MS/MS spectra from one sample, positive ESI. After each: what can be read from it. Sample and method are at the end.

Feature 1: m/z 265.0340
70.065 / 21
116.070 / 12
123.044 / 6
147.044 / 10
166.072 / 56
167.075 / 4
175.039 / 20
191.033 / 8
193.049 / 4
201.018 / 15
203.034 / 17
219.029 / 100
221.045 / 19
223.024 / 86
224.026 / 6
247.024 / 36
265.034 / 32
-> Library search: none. No confident formula. Losses from the precursor: H2O to 247.024, C2H2O to 223.024, CO2 to 221.045, CH2O2 to 219.029. Low-mass fragments fit 123.044 C7H7O2+, 116.070 C5H10NO2+. Retention 0.4 min.

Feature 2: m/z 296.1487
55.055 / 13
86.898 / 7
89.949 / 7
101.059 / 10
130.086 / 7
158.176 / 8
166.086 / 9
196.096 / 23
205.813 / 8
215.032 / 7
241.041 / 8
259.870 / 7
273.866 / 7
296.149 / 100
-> Tentative composition C15H22NO5+. Retention 0.4 min.
Peaks: 296.149 C15H22NO5+ (precursor); 196.096 C10H14NO3+; 166.086 C9H12NO2+; 130.086 C6H12NO2+; 101.059 C5H9O2+; 55.055 C4H7+

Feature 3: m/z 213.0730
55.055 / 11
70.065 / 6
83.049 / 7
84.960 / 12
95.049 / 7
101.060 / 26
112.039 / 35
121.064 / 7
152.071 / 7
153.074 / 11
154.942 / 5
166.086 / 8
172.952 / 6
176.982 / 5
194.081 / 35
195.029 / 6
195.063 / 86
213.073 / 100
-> Tentative composition C8H14NaO5+. Retention 0.4 min.
Peaks: 213.073 C8H14NaO5+ (precursor); 195.063 C8H12NaO4+; 121.064 C8H9O+; 101.060 C5H9O2+; 95.049 C6H7O+; 83.049 C5H7O+; 55.055 C4H7+

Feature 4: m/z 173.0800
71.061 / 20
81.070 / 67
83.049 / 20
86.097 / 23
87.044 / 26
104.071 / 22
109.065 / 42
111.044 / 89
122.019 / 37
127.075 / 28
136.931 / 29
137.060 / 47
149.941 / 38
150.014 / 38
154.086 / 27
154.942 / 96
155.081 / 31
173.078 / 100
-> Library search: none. No confident formula. Losses from the precursor: 2 H2O to 137.060, CH2O2 to 127.075, CH2O2 + H2O to 109.065. Low-mass fragments fit 127.075 C7H11O2+, 111.044 C6H7O2+, 109.065 C7H9O+, 104.071 C4H10NO2+, 87.044 C4H7O2+, 83.049 C5H7O+, 81.070 C6H9+, 71.061 C3H7N2+. Retention 0.5 min.

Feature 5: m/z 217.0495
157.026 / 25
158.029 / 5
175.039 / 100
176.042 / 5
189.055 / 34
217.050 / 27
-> Tentative composition C12H9O4+. Retention 0.6 min.
Peaks: 217.050 C12H9O4+ (precursor); 189.055 C11H9O3+; 175.039 C10H7O3+

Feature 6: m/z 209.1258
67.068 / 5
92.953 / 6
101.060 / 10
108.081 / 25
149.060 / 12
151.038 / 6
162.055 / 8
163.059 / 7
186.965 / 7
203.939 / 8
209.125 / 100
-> Ion formula C9H18N2NaO2+; adduct and structure open. Another ion of the same compound would help confirm this. Retention 0.6 min.

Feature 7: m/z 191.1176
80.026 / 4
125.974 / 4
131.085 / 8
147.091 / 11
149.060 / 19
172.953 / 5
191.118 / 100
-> Tentative composition C11H15N2O+. Retention 1.9 min.

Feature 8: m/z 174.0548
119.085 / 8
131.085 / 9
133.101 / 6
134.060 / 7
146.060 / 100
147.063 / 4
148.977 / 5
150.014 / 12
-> Tentative composition C10H8NO2+. This spectrum alone may not be enough to confirm it. Retention 2.3 min.
Peaks: 146.060 C9H8NO+
Structure candidates for C10H7NO2 [M+H]+, most likely first: 2-quinolinecarboxylic acid, O=C(O)c1ccc2ccccc2n1, p=0.37; other, p=0.63

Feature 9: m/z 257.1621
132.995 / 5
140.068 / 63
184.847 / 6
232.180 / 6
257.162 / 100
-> Ion formula C14H22N2NaO+; adduct and structure open. Another ion of the same compound would help confirm this. Retention 2.3 min.

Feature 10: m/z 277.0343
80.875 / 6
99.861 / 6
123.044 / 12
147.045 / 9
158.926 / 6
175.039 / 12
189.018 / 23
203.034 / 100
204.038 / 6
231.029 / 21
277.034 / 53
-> Tentative composition C13H9O7+. Retention 2.4 min.
Peaks: 277.034 C13H9O7+ (precursor); 231.029 C12H7O5+; 203.034 C11H7O4+; 175.039 C10H7O3+; 147.045 C9H7O2+

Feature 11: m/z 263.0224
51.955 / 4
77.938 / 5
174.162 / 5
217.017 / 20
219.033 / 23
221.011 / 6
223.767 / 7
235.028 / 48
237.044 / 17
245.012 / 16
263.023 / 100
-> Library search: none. Ranked ion formulas (unconfirmed): C10H7N4O3S+ 0.61. Top candidate: [M+H]+ of C10H6N4O3S. If C10H7N4O3S+: main product ions: 235.028 C9H7N4O2S+, 219.033 C9H7N4OS+, 217.017 C9H5N4OS+. Losses from the precursor: H2O to 245.012, CO to 235.028, CO2 to 219.033, CH2O2 to 217.017. Retention 2.5 min.

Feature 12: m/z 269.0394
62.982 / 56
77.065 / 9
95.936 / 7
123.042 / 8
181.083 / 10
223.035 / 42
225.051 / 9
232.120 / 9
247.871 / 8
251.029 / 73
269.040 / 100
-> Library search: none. No confident formula. Losses from the precursor: H2O to 251.029, CH2O2 to 223.035. Retention 2.5 min.

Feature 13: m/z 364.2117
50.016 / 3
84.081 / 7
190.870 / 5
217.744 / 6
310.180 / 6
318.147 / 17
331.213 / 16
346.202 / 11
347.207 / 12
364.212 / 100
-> Tentative composition C20H30NO5+. Retention 2.5 min.
Peaks: 364.212 C20H30NO5+ (precursor); 346.202 C20H28NO4+; 318.147 C18H22O5+•; 310.180 C20H24NO2+; 84.081 C5H10N+; 50.016 C4H2+•
Structure candidates for C20H29NO5 [M+H]+, most likely first: C=C1C(=O)C23CC1CCC2C1(C)C2OOC3(O)C(O)C1C(C)(C)CC2N, p=0.08; CC1(C)CCCC23COC(O)(C(O)C12)C12C(=O)C4(CN4)C(CCC31)C2O, p=0.03; other, p=0.89

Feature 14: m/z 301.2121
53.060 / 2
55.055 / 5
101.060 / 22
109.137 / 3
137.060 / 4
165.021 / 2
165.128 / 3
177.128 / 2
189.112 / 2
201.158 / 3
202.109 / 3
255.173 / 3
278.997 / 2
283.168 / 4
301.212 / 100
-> Tentative composition C15H29N2O4+. Another ion of the same compound would help confirm this. Retention 2.6 min.
Peaks: 301.212 C15H29N2O4+ (precursor); 189.112 C9H17O4+; 177.128 C12H17O+; 165.128 C11H17O+; 137.060 C8H9O2+; 101.060 C5H9O2+; 55.055 C4H7+

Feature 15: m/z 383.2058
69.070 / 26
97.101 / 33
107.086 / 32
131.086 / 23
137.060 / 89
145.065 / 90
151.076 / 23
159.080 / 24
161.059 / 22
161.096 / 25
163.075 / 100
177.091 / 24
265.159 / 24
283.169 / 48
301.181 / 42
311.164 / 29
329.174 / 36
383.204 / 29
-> Tentative composition C20H31O7+. Retention 2.6 min.
Peaks: 383.204 C20H31O7+ (precursor); 329.174 C20H25O4+; 311.164 C20H23O3+; 283.169 C19H23O2+; 265.159 C19H21O+; 177.091 C11H13O2+; 163.075 C10H11O2+; 161.096 C11H13O+; 161.059 C10H9O2+; 159.080 C11H11O+; 151.076 C9H11O2+; 145.065 C10H9O+; 137.060 C8H9O2+; 131.086 C10H11+; 107.086 C8H11+; 97.101 C7H13+; 69.070 C5H9+

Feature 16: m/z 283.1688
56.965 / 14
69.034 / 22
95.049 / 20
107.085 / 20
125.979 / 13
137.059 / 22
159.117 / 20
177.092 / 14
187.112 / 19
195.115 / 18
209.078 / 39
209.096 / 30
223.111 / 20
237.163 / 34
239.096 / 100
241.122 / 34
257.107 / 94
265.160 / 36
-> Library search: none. No confident formula. Losses from the precursor: C3H6 to 241.122, CH2O2 to 237.163. Low-mass fragments fit 159.117 C12H15+, 107.085 C8H11+, 95.049 C6H7O+, 69.034 C4H5O+. Retention 2.6 min.

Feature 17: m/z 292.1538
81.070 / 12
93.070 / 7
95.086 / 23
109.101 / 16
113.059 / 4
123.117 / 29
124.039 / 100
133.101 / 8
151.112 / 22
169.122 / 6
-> Ion C16H22NO4+, likely [M+H]+ of C16H21NO4; structure open. Retention 2.7 min.
Peaks: 169.122 C10H17O2+; 151.112 C10H15O+; 133.101 C10H13+; 124.039 C6H6NO2+; 123.117 C9H15+; 113.059 C6H9O2+; 109.101 C8H13+; 95.086 C7H11+; 93.070 C7H9+; 81.070 C6H9+

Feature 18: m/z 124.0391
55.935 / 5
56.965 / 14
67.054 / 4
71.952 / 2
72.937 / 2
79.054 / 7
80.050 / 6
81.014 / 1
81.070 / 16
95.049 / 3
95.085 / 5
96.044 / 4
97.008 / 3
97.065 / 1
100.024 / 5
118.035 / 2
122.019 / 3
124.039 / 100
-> Tentative composition C6H6NO2+. Retention 2.7 min.

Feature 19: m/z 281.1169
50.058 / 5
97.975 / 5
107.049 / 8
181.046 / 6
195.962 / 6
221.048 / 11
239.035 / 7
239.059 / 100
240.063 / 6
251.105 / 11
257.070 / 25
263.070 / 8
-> Ion formula C18H17O3+; adduct and structure open. This scan alone may not settle the call. Some main peaks are unassigned, so the spectrum may be mixed. Retention 2.7 min.

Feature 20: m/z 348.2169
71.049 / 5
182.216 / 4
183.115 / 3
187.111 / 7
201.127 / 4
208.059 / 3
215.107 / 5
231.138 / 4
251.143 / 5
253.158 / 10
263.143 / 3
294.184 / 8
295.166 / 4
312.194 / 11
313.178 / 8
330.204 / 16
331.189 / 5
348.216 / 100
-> Tentative composition C20H30NO4+. Retention 2.7 min.
Peaks: 348.216 C20H30NO4+ (precursor); 312.194 C20H26NO2+; 294.184 C20H24NO+; 263.143 C19H19O+; 253.158 C18H21O+; 251.143 C18H19O+; 231.138 C15H19O2+; 208.059 C10H10NO4+; 201.127 C14H17O+; 187.111 C13H15O+; 71.049 C4H7O+

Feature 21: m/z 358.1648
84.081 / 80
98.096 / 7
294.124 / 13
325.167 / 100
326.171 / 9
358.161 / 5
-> Ion formula C20H24NO5+; adduct and structure open. Retention 2.7 min.

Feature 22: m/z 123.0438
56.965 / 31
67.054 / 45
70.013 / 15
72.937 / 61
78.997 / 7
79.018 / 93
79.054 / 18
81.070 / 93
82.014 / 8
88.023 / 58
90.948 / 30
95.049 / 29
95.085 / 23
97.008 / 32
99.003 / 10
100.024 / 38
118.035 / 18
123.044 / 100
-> Ion formula C7H7O2+; adduct and structure open. May be an in-source fragment. Retention 2.8 min.

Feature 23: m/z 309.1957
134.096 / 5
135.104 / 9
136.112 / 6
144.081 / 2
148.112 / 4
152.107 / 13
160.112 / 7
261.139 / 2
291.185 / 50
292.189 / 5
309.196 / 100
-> Likely CC=C1C[N+]2(C)C3CC1C(CO)C2Cc1c3[nH]c2ccccc12 (C20H25N2O, [M]+). Retention 2.9 min.
Peaks: 309.196 C20H25N2O+ (precursor); 291.185 C20H23N2+; 261.139 C18H17N2+; 160.112 C11H14N+; 152.107 C9H14NO+; 148.112 C10H14N+; 144.081 C10H10N+; 136.112 C9H14N+; 135.104 C9H13N+•; 134.096 C9H12N+
Structure candidates for C20H25N2O [M]+, most likely first: CC=C1C[N+]2(C)C3CC1C(CO)C2Cc1c3[nH]c2ccccc12, p=0.74; other, p=0.26

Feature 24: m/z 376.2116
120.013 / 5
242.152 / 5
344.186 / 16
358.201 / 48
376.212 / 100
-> Tentative composition C21H30NO5+. Retention 2.9 min.
Peaks: 376.212 C21H30NO5+ (precursor); 358.201 C21H28NO4+; 344.186 C20H26NO4+
Structure candidates for C21H29NO5 [M+H]+, most likely first: COc1cc2c(c(OC)c1OC)CCCN1CCC3=CC(O)C(OC)CC321, p=0.14; other, p=0.86

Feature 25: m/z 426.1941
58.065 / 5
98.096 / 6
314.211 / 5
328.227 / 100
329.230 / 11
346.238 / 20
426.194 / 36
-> Tentative composition C21H32NO6S+. Retention 3.0 min.
Peaks: 426.194 C21H32NO6S+ (precursor); 328.227 C21H30NO2+; 314.211 C20H28NO2+; 98.096 C6H12N+; 58.065 C3H8N+

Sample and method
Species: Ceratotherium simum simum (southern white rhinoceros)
Mass spectrometer: Q Exactive
Method: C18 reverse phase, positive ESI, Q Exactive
Sex: male
Material: feces
Extract: methanol-water (1:1)
Health: healthy
Title: SD Zoo - Rhino fecal samples 2019
MassIVE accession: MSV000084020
